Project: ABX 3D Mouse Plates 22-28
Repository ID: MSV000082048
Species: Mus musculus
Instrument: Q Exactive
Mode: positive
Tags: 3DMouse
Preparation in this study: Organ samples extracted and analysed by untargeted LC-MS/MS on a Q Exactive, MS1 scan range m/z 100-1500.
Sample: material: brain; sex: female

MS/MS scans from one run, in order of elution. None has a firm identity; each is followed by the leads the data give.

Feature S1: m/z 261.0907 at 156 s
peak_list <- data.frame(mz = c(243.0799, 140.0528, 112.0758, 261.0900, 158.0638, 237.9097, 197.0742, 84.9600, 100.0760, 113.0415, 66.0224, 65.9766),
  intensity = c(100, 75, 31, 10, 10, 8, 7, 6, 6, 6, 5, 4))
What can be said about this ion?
Neutral losses: H2O to 243.0799. Tentative formulas, best first: C10H17N2O4S+, score 0.70. Top candidate: [M+H]+ of C10H16N2O4S. If C10H17N2O4S+: assigned ions: 243.0799 C10H15N2O3S+, 197.0742 C9H13N2OS+, 158.0638 C7H12NOS+, 140.0528 C7H10NS+, 113.0415 C6H9S+, 112.0758 C6H10NO+, 100.0760 C5H10NO+.

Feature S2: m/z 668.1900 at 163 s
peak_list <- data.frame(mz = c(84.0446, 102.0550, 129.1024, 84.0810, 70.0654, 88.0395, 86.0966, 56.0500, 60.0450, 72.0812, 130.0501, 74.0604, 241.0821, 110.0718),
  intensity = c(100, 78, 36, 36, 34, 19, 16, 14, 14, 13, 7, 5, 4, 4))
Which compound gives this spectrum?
By mass alone: 130.0501 C5H8NO3+, 129.1024 C6H13N2O+, 102.0550 C4H8NO2+, 88.0395 C3H6NO2+, 86.0966 C5H12N+, 84.0810 C5H10N+, 84.0446 C4H6NO+, 74.0604 C3H8NO+, 72.0812 C4H10N+, 70.0654 C4H8N+, 60.0450 C2H6NO+, 56.0500 C3H6N+. Often a marker: 86.0966 (leucine or isoleucine immonium), 84.0810 (lysine or pipecolate immonium), 84.0446 (glutamate or glutamine fragment); isomers are possible. Tentative formulas, best first: C23H34N5O18+, score 0.14.

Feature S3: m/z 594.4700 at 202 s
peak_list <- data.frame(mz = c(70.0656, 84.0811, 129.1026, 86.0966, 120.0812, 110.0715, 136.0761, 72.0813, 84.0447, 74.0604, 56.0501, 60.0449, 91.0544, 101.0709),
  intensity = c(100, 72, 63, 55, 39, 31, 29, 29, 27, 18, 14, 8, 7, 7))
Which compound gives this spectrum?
By mass alone: 136.0761 C8H10NO+, 129.1026 C6H13N2O+, 120.0812 C8H10N+, 110.0715 C5H8N3+, 101.0709 C4H9N2O+, 91.0544 C7H7+, 86.0966 C5H12N+, 84.0811 C5H10N+, 84.0447 C4H6NO+, 74.0604 C3H8NO+, 72.0813 C4H10N+, 70.0656 C4H8N+, 60.0449 C2H6NO+, 56.0501 C3H6N+. Often a marker: 136.0761 (tyrosine immonium), 120.0812 (phenylalanine immonium), 110.0715 (histidine immonium); isomers are possible.

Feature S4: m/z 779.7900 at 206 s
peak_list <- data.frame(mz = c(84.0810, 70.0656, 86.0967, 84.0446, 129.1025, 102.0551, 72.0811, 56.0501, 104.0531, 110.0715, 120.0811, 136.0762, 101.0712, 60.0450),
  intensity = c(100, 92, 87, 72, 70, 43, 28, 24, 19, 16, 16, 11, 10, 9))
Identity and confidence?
By mass alone: 136.0762 C8H10NO+, 129.1025 C6H13N2O+, 120.0811 C8H10N+, 110.0715 C5H8N3+, 102.0551 C4H8NO2+, 101.0712 C4H9N2O+, 86.0967 C5H12N+, 84.0810 C5H10N+, 84.0446 C4H6NO+, 72.0811 C4H10N+, 70.0656 C4H8N+, 60.0450 C2H6NO+, 56.0501 C3H6N+. Often a marker: 120.0811 (phenylalanine immonium), 110.0715 (histidine immonium), 86.0967 (leucine or isoleucine immonium); isomers are possible.

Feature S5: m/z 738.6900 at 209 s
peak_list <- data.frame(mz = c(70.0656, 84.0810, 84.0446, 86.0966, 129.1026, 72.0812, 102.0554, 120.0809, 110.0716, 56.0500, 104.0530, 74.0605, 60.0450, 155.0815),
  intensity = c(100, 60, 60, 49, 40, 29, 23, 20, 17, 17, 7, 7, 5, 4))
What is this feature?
By mass alone: 129.1026 C6H13N2O+, 120.0809 C8H10N+, 110.0716 C5H8N3+, 102.0554 C4H8NO2+, 86.0966 C5H12N+, 84.0810 C5H10N+, 84.0446 C4H6NO+, 74.0605 C3H8NO+, 72.0812 C4H10N+, 70.0656 C4H8N+, 56.0500 C3H6N+. Often a marker: 120.0809 (phenylalanine immonium), 110.0716 (histidine immonium), 86.0966 (leucine or isoleucine immonium); isomers are possible.

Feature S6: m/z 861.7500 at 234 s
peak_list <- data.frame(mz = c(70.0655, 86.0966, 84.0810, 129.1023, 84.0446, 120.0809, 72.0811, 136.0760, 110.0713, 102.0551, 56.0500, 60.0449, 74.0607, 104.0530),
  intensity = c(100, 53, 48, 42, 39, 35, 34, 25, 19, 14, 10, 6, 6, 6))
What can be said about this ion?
By mass alone: 136.0760 C8H10NO+, 129.1023 C6H13N2O+, 120.0809 C8H10N+, 110.0713 C5H8N3+, 102.0551 C4H8NO2+, 86.0966 C5H12N+, 84.0810 C5H10N+, 84.0446 C4H6NO+, 74.0607 C3H8NO+, 72.0811 C4H10N+, 70.0655 C4H8N+, 60.0449 C2H6NO+, 56.0500 C3H6N+. Often a marker: 136.0760 (tyrosine immonium), 120.0809 (phenylalanine immonium), 110.0713 (histidine immonium); isomers are possible.

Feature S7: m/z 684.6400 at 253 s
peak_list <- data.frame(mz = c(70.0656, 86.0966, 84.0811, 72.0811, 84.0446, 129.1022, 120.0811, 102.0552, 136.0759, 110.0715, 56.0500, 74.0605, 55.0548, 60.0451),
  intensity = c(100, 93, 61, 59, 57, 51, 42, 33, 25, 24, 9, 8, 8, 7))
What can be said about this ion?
By mass alone: 136.0759 C8H10NO+, 129.1022 C6H13N2O+, 120.0811 C8H10N+, 110.0715 C5H8N3+, 102.0552 C4H8NO2+, 86.0966 C5H12N+, 84.0811 C5H10N+, 84.0446 C4H6NO+, 74.0605 C3H8NO+, 72.0811 C4H10N+, 70.0656 C4H8N+, 56.0500 C3H6N+, 55.0548 C4H7+. Often a marker: 136.0759 (tyrosine immonium), 120.0811 (phenylalanine immonium), 110.0715 (histidine immonium); isomers are possible. Tentative formulas, best first: C44H82N3O2+, score 0.34.

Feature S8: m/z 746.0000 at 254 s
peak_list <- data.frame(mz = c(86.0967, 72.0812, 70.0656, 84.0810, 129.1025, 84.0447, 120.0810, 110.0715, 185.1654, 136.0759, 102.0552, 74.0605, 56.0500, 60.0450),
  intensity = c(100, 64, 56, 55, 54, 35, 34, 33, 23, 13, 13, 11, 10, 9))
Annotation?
By mass alone: 136.0759 C8H10NO+, 129.1025 C6H13N2O+, 120.0810 C8H10N+, 110.0715 C5H8N3+, 102.0552 C4H8NO2+, 86.0967 C5H12N+, 84.0810 C5H10N+, 84.0447 C4H6NO+, 74.0605 C3H8NO+, 72.0812 C4H10N+, 70.0656 C4H8N+, 60.0450 C2H6NO+, 56.0500 C3H6N+. Often a marker: 120.0810 (phenylalanine immonium), 110.0715 (histidine immonium), 86.0967 (leucine or isoleucine immonium); isomers are possible.

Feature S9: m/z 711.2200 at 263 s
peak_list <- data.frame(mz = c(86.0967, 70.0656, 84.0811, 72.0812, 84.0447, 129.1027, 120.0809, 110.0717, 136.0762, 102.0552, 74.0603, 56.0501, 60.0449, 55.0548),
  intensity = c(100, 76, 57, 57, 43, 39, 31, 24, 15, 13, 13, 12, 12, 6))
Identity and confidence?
By mass alone: 136.0762 C8H10NO+, 129.1027 C6H13N2O+, 120.0809 C8H10N+, 110.0717 C5H8N3+, 102.0552 C4H8NO2+, 86.0967 C5H12N+, 84.0811 C5H10N+, 84.0447 C4H6NO+, 74.0603 C3H8NO+, 72.0812 C4H10N+, 70.0656 C4H8N+, 60.0449 C2H6NO+, 56.0501 C3H6N+, 55.0548 C4H7+. Often a marker: 120.0809 (phenylalanine immonium), 110.0717 (histidine immonium), 86.0967 (leucine or isoleucine immonium); isomers are possible. Tentative formulas, best first: C26H39N4O19+, score 0.26.

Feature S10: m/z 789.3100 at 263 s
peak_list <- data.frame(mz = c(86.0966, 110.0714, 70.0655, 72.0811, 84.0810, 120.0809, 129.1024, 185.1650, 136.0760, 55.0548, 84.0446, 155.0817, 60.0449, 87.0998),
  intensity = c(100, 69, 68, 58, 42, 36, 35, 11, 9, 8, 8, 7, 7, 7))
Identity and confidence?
By mass alone: 155.0817 C7H11N2O2+, 136.0760 C8H10NO+, 129.1024 C6H13N2O+, 120.0809 C8H10N+, 110.0714 C5H8N3+, 86.0966 C5H12N+, 84.0810 C5H10N+, 84.0446 C4H6NO+, 72.0811 C4H10N+, 70.0655 C4H8N+, 60.0449 C2H6NO+, 55.0548 C4H7+. Often a marker: 120.0809 (phenylalanine immonium), 110.0714 (histidine immonium), 86.0966 (leucine or isoleucine immonium); isomers are possible.

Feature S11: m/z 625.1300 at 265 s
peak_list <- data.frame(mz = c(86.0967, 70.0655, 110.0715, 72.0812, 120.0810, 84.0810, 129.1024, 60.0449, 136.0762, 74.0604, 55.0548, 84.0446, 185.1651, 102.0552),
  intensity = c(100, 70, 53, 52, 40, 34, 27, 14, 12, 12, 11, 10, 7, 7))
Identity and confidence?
By mass alone: 136.0762 C8H10NO+, 129.1024 C6H13N2O+, 120.0810 C8H10N+, 110.0715 C5H8N3+, 102.0552 C4H8NO2+, 86.0967 C5H12N+, 84.0810 C5H10N+, 84.0446 C4H6NO+, 74.0604 C3H8NO+, 72.0812 C4H10N+, 70.0655 C4H8N+, 60.0449 C2H6NO+, 55.0548 C4H7+. Often a marker: 120.0810 (phenylalanine immonium), 110.0715 (histidine immonium), 86.0967 (leucine or isoleucine immonium); isomers are possible.

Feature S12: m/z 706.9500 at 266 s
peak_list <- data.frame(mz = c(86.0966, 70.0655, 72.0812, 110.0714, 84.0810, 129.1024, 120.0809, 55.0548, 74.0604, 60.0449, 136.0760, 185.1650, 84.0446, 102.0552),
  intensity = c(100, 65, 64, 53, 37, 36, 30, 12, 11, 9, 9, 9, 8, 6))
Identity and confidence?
By mass alone: 136.0760 C8H10NO+, 129.1024 C6H13N2O+, 120.0809 C8H10N+, 110.0714 C5H8N3+, 102.0552 C4H8NO2+, 86.0966 C5H12N+, 84.0810 C5H10N+, 84.0446 C4H6NO+, 74.0604 C3H8NO+, 72.0812 C4H10N+, 70.0655 C4H8N+, 60.0449 C2H6NO+, 55.0548 C4H7+. Often a marker: 120.0809 (phenylalanine immonium), 110.0714 (histidine immonium), 86.0966 (leucine or isoleucine immonium); isomers are possible.

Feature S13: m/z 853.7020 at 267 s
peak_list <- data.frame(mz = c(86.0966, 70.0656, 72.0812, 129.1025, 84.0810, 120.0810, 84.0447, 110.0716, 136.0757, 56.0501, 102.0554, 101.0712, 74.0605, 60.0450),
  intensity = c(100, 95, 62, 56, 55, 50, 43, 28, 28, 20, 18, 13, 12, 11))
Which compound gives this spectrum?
By mass alone: 136.0757 C8H10NO+, 129.1025 C6H13N2O+, 120.0810 C8H10N+, 110.0716 C5H8N3+, 102.0554 C4H8NO2+, 101.0712 C4H9N2O+, 86.0966 C5H12N+, 84.0810 C5H10N+, 84.0447 C4H6NO+, 74.0605 C3H8NO+, 72.0812 C4H10N+, 70.0656 C4H8N+, 60.0450 C2H6NO+, 56.0501 C3H6N+. Often a marker: 136.0757 (tyrosine immonium), 120.0810 (phenylalanine immonium), 110.0716 (histidine immonium); isomers are possible.

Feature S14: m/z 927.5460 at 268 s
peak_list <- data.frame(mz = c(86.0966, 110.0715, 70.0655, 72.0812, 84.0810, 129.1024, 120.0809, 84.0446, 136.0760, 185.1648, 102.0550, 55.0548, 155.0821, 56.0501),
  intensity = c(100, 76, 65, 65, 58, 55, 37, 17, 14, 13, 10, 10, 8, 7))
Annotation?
By mass alone: 155.0821 C7H11N2O2+, 136.0760 C8H10NO+, 129.1024 C6H13N2O+, 120.0809 C8H10N+, 110.0715 C5H8N3+, 102.0550 C4H8NO2+, 86.0966 C5H12N+, 84.0810 C5H10N+, 84.0446 C4H6NO+, 72.0812 C4H10N+, 70.0655 C4H8N+, 56.0501 C3H6N+, 55.0548 C4H7+. Often a marker: 120.0809 (phenylalanine immonium), 110.0715 (histidine immonium), 86.0966 (leucine or isoleucine immonium); isomers are possible.

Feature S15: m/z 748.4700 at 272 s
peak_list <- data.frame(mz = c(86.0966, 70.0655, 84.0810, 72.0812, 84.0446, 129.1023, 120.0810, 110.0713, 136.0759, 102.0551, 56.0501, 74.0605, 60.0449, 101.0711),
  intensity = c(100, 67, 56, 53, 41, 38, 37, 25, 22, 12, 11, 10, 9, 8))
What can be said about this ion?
By mass alone: 136.0759 C8H10NO+, 129.1023 C6H13N2O+, 120.0810 C8H10N+, 110.0713 C5H8N3+, 102.0551 C4H8NO2+, 101.0711 C4H9N2O+, 86.0966 C5H12N+, 84.0810 C5H10N+, 84.0446 C4H6NO+, 74.0605 C3H8NO+, 72.0812 C4H10N+, 70.0655 C4H8N+, 60.0449 C2H6NO+, 56.0501 C3H6N+. Often a marker: 136.0759 (tyrosine immonium), 120.0810 (phenylalanine immonium), 110.0713 (histidine immonium); isomers are possible.

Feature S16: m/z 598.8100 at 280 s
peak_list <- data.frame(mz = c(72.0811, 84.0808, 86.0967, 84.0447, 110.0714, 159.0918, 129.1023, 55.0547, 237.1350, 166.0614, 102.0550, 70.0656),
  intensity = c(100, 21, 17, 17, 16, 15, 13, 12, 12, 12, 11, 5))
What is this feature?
By mass alone: 159.0918 C10H11N2+, 129.1023 C6H13N2O+, 110.0714 C5H8N3+, 102.0550 C4H8NO2+, 86.0967 C5H12N+, 84.0808 C5H10N+, 84.0447 C4H6NO+, 72.0811 C4H10N+, 70.0656 C4H8N+, 55.0547 C4H7+. Often a marker: 110.0714 (histidine immonium), 86.0967 (leucine or isoleucine immonium), 84.0808 (lysine or pipecolate immonium); isomers are possible.

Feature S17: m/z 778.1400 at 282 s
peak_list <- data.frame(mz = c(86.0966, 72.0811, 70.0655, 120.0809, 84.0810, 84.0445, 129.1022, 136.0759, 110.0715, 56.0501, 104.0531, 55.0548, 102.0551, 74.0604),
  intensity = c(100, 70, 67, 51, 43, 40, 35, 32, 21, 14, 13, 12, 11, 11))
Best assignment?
By mass alone: 136.0759 C8H10NO+, 129.1022 C6H13N2O+, 120.0809 C8H10N+, 110.0715 C5H8N3+, 102.0551 C4H8NO2+, 86.0966 C5H12N+, 84.0810 C5H10N+, 84.0445 C4H6NO+, 74.0604 C3H8NO+, 72.0811 C4H10N+, 70.0655 C4H8N+, 56.0501 C3H6N+, 55.0548 C4H7+. Often a marker: 136.0759 (tyrosine immonium), 120.0809 (phenylalanine immonium), 110.0715 (histidine immonium); isomers are possible.

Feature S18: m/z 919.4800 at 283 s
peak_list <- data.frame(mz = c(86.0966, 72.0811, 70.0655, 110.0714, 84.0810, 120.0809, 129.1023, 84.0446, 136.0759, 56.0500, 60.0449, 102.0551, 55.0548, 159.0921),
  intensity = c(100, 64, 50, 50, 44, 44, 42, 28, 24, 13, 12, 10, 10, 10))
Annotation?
By mass alone: 159.0921 C10H11N2+, 136.0759 C8H10NO+, 129.1023 C6H13N2O+, 120.0809 C8H10N+, 110.0714 C5H8N3+, 102.0551 C4H8NO2+, 86.0966 C5H12N+, 84.0810 C5H10N+, 84.0446 C4H6NO+, 72.0811 C4H10N+, 70.0655 C4H8N+, 60.0449 C2H6NO+, 56.0500 C3H6N+, 55.0548 C4H7+. Often a marker: 136.0759 (tyrosine immonium), 120.0809 (phenylalanine immonium), 110.0714 (histidine immonium); isomers are possible.

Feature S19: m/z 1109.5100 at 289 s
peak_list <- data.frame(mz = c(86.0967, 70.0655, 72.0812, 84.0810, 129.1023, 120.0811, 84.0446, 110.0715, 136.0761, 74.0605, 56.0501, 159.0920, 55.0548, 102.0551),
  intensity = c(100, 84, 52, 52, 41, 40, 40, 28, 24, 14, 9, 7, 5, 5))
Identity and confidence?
A weak lead: LPS 20:5, C26H42NO9P, [2M+Na]+. Another ion of the same compound would help confirm this.
Annotated peaks: 136.0761: C8H10NO+ | 129.1023: C6H13N2O+ | 120.0811: C8H10N+ | 102.0551: C4H8NO2+ | 86.0967: C5H12N+ | 84.0810: C5H10N+ | 84.0446: C4H6NO+ | 74.0605: C3H8NO+ | 72.0812: C4H10N+ | 70.0655: C4H8N+ | 56.0501: C3H6N+ | 55.0548: C4H7+

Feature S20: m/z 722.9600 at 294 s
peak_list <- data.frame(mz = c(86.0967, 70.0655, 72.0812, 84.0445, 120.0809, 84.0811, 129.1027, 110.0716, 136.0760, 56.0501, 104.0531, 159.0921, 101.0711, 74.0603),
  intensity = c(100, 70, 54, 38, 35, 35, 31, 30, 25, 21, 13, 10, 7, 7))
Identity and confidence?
By mass alone: 159.0921 C10H11N2+, 136.0760 C8H10NO+, 129.1027 C6H13N2O+, 120.0809 C8H10N+, 110.0716 C5H8N3+, 101.0711 C4H9N2O+, 86.0967 C5H12N+, 84.0811 C5H10N+, 84.0445 C4H6NO+, 74.0603 C3H8NO+, 72.0812 C4H10N+, 70.0655 C4H8N+, 56.0501 C3H6N+. Often a marker: 136.0760 (tyrosine immonium), 120.0809 (phenylalanine immonium), 110.0716 (histidine immonium); isomers are possible.

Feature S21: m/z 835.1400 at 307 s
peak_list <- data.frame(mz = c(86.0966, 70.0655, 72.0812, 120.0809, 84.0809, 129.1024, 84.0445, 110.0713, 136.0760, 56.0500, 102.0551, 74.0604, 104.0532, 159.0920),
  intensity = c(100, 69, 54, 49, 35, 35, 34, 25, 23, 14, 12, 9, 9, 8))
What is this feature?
By mass alone: 159.0920 C10H11N2+, 136.0760 C8H10NO+, 129.1024 C6H13N2O+, 120.0809 C8H10N+, 110.0713 C5H8N3+, 102.0551 C4H8NO2+, 86.0966 C5H12N+, 84.0809 C5H10N+, 84.0445 C4H6NO+, 74.0604 C3H8NO+, 72.0812 C4H10N+, 70.0655 C4H8N+, 56.0500 C3H6N+. Often a marker: 136.0760 (tyrosine immonium), 120.0809 (phenylalanine immonium), 110.0713 (histidine immonium); isomers are possible.

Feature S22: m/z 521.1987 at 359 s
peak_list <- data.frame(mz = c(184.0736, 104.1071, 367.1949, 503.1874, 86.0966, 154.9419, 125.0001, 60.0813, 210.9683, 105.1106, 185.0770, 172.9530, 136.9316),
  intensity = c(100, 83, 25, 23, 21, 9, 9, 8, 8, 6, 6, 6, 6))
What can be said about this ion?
Neutral losses: H2O to 503.1874. By mass alone: 104.1071 C5H14NO+, 86.0966 C5H12N+, 60.0813 C3H10N+. Often a marker: 104.1071 (choline); isomers are possible.

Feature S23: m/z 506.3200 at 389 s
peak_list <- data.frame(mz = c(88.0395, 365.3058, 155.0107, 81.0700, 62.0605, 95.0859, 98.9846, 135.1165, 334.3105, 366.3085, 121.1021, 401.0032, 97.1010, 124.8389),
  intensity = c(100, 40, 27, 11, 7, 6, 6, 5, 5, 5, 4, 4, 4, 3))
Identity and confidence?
By mass alone: 135.1165 C10H15+, 95.0859 C7H11+, 88.0395 C3H6NO2+, 81.0700 C6H9+, 62.0605 C2H8NO+. Tentative formulas, best first: C25H45N3NaO6+, score 0.22.

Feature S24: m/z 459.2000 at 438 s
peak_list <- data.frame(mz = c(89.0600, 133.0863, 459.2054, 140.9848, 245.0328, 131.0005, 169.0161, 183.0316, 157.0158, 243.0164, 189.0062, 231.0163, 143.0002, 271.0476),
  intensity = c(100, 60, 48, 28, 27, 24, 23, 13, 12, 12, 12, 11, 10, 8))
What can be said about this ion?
By mass alone: 133.0863 C6H13O3+, 89.0600 C4H9O2+. Often a marker: 133.0863 (polyethylene glycol unit), 89.0600 (polyethylene glycol unit); isomers are possible.

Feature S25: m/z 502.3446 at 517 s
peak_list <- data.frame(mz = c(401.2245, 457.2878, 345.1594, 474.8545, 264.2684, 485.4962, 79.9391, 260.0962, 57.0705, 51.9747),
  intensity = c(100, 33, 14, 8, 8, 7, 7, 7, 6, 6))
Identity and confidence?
Neutral losses: C2H7N to 457.2878. By mass alone: 57.0705 C4H9+. Tentative formulas, best first: C30H49NO3P+, score 0.09.

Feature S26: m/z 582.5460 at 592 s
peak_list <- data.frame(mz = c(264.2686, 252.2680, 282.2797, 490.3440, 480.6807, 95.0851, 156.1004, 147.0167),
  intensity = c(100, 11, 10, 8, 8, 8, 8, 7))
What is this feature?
Probably Cer 36:1;O3, C36H71NO4, as [M+H]+.
Annotated peaks: 282.2797: C18H36NO+ | 264.2686: C18H34N+ | 252.2680: C17H34N+ | 95.0851: C7H11+

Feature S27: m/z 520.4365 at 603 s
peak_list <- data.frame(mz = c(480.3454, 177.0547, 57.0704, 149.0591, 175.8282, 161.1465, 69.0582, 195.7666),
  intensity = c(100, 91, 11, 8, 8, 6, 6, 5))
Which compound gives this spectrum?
C32H58NO4+; most likely C32H54O4 as [M+NH4]+. No structure assigned.
Annotated peaks: 177.0547: C10H9O3+ | 149.0591: C9H9O2+ | 57.0704: C4H9+
Chance of each structure for C32H54O4 [M+NH4]+: Docosyl trans-ferulate, CCCCCCCCCCCCCCCCCCCCCCOC(=O)C=Cc1ccc(O)c(OC)c1 (0.09) | CCCCCCCCCCCCCCCCCCOC(=O)C=Cc1ccc(OCC(C)C)c(OC)c1 (in silico) (0.03) | not listed (0.88)

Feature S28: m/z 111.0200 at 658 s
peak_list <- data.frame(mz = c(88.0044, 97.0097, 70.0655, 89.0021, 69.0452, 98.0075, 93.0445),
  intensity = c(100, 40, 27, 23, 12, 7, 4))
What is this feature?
Not annotated.

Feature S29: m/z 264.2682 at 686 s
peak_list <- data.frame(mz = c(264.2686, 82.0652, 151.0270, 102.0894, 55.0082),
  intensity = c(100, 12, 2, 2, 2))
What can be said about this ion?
C18H34N+; most likely C18H33N as [M+H]+. No structure assigned.
Annotated peaks: 264.2686: C18H34N+ precursor | 82.0652: C5H8N+

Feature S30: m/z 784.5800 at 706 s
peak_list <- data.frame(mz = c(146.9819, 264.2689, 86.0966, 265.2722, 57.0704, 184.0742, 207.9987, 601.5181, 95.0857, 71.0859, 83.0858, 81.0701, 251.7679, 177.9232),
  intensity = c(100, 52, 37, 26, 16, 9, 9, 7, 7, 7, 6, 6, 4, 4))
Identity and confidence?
C42H84NNaO8P+; most likely C42H84NO8P as [M+Na]+. No structure assigned. A better scan would help confirm this.
Annotated peaks: 264.2689: C18H34N+ | 207.9987: C3H8NNaO6P+ | 146.9819: C2H5NaO4P+ | 95.0857: C7H11+ | 86.0966: C5H12N+ | 83.0858: C6H11+ | 81.0701: C6H9+ | 71.0859: C5H11+ | 57.0704: C4H9+

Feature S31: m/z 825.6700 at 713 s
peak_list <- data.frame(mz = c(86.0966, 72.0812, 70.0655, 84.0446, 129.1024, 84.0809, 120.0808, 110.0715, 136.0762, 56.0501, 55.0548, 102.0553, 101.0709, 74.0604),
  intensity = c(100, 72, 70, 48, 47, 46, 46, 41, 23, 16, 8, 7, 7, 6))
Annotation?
By mass alone: 136.0762 C8H10NO+, 129.1024 C6H13N2O+, 120.0808 C8H10N+, 110.0715 C5H8N3+, 102.0553 C4H8NO2+, 101.0709 C4H9N2O+, 86.0966 C5H12N+, 84.0809 C5H10N+, 84.0446 C4H6NO+, 74.0604 C3H8NO+, 72.0812 C4H10N+, 70.0655 C4H8N+, 56.0501 C3H6N+, 55.0548 C4H7+. Often a marker: 136.0762 (tyrosine immonium), 120.0808 (phenylalanine immonium), 110.0715 (histidine immonium); isomers are possible.
